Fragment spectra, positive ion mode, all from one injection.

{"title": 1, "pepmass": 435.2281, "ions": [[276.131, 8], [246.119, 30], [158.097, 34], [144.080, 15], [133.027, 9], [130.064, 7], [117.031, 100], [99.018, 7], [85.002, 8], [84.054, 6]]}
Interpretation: Low-mass fragments fit 158.097 C11H12N+, 144.080 C10H10N+. Formula: undetermined. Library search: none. Elutes at 2.9 min.

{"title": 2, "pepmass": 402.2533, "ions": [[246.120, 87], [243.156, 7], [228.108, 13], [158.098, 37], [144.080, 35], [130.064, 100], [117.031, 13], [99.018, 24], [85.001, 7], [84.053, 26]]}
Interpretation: Low-mass fragments fit 144.080 C10H10N+, 99.018 C3H3N2O2+. Formula: undetermined. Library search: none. Elutes at 2.9 min.

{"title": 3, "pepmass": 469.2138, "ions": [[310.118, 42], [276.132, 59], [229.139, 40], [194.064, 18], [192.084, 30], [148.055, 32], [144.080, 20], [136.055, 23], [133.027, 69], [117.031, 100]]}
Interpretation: Low-mass fragments fit 144.080 C10H10N+. Formula: undetermined. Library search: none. Elutes at 3.0 min.

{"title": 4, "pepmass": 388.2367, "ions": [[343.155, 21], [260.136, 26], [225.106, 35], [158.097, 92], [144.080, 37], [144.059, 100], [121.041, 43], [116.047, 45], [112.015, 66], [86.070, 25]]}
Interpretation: Low-mass fragments fit 158.097 C11H12N+. Formula: undetermined. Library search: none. Elutes at 3.0 min.

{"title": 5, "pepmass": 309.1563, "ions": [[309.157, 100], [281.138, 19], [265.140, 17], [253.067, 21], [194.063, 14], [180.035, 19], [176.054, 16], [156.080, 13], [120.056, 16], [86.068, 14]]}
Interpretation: Low-mass fragments fit 156.080 C11H10N+. Formula: undetermined. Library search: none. Elutes at 3.0 min.

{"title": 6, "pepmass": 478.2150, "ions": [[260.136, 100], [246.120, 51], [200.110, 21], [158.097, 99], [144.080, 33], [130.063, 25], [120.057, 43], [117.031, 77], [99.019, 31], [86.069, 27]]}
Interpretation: Low-mass fragments fit 158.097 C11H12N+, 144.080 C10H10N+, 99.019 C3H3N2O2+. Formula: undetermined. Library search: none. Elutes at 3.0 min.

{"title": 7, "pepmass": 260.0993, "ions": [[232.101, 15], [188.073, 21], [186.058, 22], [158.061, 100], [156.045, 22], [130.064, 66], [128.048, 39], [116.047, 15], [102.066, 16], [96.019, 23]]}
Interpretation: Low-mass fragments fit 102.066 C3H8N3O+, 96.019 C3H2N3O+. Formula: undetermined. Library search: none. Elutes at 3.1 min.

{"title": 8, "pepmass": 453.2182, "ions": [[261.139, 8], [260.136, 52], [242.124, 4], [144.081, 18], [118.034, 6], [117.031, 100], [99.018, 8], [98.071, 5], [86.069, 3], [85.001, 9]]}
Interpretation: Low-mass fragments fit 144.081 C10H10N+, 99.018 C3H3N2O2+, 98.071 C4H8N3+. Formula: undetermined. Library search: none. Elutes at 3.1 min.

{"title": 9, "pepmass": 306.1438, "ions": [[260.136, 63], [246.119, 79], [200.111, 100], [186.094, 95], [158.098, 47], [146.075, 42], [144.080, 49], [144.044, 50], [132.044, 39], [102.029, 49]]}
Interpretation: Low-mass fragments fit 144.080 C10H10N+. Formula: undetermined. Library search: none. Elutes at 3.1 min.

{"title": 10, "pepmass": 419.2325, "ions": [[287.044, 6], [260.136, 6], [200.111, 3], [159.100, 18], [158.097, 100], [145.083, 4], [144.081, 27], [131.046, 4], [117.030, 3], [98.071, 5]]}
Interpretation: Low-mass fragments fit 158.097 C11H12N+, 144.081 C10H10N+. Formula: undetermined. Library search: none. Elutes at 3.2 min.

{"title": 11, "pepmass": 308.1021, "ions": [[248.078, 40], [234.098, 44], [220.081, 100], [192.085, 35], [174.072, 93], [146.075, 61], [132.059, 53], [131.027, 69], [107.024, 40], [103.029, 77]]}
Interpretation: Formula: undetermined. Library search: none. Elutes at 3.2 min.

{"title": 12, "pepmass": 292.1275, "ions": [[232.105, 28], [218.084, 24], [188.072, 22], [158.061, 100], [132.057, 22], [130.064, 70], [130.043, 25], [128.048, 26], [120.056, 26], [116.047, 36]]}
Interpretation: Best ion formula, uncertain: C12H19N3NaO4+. Confidence 0.58. Elutes at 3.2 min.
Peak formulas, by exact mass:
m/z 232.105 C10H15N3NaO2+
m/z 158.061 C10H8NO+
m/z 132.057 C7H6N3+
m/z 128.048 C7H7NNa+
m/z 120.056 C6H6N3+
m/z 116.047 C6H7NNa+

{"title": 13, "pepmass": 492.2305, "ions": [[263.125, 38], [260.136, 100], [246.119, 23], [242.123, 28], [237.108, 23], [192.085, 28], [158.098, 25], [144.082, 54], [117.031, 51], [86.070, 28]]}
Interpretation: Low-mass fragments fit 144.082 C10H10N+. Formula: undetermined. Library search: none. Elutes at 3.2 min.

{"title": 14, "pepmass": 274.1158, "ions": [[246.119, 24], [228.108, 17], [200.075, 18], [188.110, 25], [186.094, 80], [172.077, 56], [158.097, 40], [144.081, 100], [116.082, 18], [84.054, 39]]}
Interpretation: Precursor loses CO to 246.119. Low-mass fragments fit 144.081 C10H10N+. Formula: undetermined. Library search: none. Elutes at 3.3 min.

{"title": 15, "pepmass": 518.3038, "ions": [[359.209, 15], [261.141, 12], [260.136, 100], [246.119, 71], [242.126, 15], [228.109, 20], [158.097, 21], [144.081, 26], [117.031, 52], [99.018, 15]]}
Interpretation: Low-mass fragments fit 158.097 C11H12N+, 144.081 C10H10N+, 99.018 C3H3N2O2+. Formula: undetermined. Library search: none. Elutes at 3.3 min.

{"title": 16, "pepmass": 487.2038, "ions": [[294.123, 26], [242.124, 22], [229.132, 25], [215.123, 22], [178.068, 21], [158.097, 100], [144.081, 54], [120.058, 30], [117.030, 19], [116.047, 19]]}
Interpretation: Low-mass fragments fit 144.081 C10H10N+. Formula: undetermined. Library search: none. Elutes at 3.4 min.

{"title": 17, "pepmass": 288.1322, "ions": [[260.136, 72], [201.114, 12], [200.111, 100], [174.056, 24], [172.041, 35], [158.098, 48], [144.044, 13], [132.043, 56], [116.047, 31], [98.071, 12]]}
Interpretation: Precursor loses CO to 260.136. Low-mass fragments fit 98.071 C4H8N3+. Formula: undetermined. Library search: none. Elutes at 3.4 min.

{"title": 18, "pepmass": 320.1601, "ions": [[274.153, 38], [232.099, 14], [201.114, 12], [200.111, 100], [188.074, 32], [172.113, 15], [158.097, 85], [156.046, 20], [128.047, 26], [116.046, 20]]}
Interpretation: Precursor loses CH2O2 to 274.153. Low-mass fragments fit 158.097 C11H12N+. Formula: undetermined. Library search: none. Elutes at 3.4 min.

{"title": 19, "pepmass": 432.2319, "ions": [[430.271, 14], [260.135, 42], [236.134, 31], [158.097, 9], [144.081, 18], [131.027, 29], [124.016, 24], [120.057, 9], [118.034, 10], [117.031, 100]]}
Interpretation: Low-mass fragments fit 158.097 C11H12N+, 144.081 C10H10N+. Formula: undetermined. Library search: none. Elutes at 3.5 min.

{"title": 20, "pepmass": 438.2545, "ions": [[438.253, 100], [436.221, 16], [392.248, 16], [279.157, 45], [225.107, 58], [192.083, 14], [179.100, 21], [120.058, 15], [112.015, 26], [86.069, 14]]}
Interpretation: Precursor loses CH2O2 to 392.248. Formula: undetermined. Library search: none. Elutes at 3.5 min.

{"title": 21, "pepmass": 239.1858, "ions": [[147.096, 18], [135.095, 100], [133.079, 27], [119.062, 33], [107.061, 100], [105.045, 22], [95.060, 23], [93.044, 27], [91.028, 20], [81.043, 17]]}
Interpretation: Low-mass fragments fit 107.061 C6H7N2+, 95.060 C5H7N2+. Formula: undetermined. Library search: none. Elutes at 3.6 min.

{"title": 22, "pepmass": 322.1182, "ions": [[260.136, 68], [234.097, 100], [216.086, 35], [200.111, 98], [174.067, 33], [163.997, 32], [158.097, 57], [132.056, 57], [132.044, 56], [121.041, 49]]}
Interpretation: Low-mass fragments fit 158.097 C11H12N+. Formula: undetermined. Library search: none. Elutes at 3.6 min.

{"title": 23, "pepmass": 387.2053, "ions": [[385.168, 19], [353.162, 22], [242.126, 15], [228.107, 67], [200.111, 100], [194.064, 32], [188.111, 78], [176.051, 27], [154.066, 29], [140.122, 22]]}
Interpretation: Formula: undetermined. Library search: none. Elutes at 3.7 min.

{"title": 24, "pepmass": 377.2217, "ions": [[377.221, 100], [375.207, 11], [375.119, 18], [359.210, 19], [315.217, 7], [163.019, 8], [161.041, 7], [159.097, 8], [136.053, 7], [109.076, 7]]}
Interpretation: Precursor loses H2O to 359.210. Low-mass fragments fit 109.076 C6H9N2+. Formula: undetermined. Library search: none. Elutes at 3.7 min.

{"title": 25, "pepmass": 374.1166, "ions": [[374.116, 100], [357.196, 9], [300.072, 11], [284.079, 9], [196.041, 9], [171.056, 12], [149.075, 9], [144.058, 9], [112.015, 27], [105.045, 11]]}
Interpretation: Low-mass fragments fit 105.045 C6H5N2+. Candidate ion formulas, none certain: C16H19F3N3O2S+ (score 0.27, explains 85%). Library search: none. Elutes at 3.7 min.

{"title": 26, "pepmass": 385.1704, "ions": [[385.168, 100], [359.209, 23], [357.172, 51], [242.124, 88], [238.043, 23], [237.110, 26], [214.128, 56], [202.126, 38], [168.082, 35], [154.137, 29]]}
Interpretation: Formula: undetermined. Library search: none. Elutes at 3.7 min.

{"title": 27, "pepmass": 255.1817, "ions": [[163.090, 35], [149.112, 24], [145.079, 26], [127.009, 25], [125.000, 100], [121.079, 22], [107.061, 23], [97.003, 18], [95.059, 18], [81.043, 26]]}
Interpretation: Low-mass fragments fit 107.061 C6H7N2+. Formula: undetermined. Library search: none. Elutes at 3.7 min.

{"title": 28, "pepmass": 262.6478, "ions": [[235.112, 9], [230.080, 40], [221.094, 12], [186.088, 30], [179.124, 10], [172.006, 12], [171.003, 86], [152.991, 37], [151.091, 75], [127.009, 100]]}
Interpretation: Formula: undetermined. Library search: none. Elutes at 3.7 min.

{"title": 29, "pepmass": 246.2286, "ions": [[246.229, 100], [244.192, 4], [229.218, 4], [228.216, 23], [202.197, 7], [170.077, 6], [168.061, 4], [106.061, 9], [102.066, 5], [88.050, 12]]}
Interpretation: Low-mass fragments fit 102.066 C3H8N3O+. Formula: undetermined. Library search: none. Elutes at 3.7 min.

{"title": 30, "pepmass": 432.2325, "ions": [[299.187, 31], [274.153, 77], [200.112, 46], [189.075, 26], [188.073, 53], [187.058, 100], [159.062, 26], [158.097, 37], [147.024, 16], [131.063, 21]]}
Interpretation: Low-mass fragments fit 158.097 C11H12N+. Formula: undetermined. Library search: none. Elutes at 3.8 min.

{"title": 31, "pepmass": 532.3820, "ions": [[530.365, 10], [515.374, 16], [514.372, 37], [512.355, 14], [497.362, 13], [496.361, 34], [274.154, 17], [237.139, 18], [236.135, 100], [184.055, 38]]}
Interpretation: Precursor loses H2O to 514.372, 2 H2O to 496.361. Formula: undetermined. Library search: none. Elutes at 3.8 min.

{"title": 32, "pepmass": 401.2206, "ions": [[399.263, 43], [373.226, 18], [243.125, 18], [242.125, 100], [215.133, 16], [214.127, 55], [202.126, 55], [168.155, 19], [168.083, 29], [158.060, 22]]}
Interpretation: Precursor loses CO to 373.226. Formula: undetermined. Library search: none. Elutes at 3.9 min.

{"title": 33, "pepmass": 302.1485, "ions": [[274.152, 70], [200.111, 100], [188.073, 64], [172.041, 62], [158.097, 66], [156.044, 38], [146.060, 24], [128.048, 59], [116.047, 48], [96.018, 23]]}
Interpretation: Precursor loses CO to 274.152. Low-mass fragments fit 158.097 C11H12N+. Formula: undetermined. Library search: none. Elutes at 3.9 min.

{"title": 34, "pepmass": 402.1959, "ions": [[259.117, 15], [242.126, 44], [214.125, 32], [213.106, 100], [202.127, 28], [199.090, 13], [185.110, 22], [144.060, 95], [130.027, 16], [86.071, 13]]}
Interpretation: Low-mass fragments fit 86.071 C3H8N3+. Formula: undetermined. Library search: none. Elutes at 4.0 min.

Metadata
Organism or sample type: Tricholoma murrillianum
MS platform: impact HD
Study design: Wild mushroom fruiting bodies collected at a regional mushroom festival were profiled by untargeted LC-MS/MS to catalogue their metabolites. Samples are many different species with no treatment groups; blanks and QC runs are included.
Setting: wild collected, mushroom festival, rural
Extract: methanol
Material: mushroom fruiting body tissue
Data set: Mount Pisgah Mushrooms 2019 Samples
Keywords: Mushrooms, Mount Pisgah
Repository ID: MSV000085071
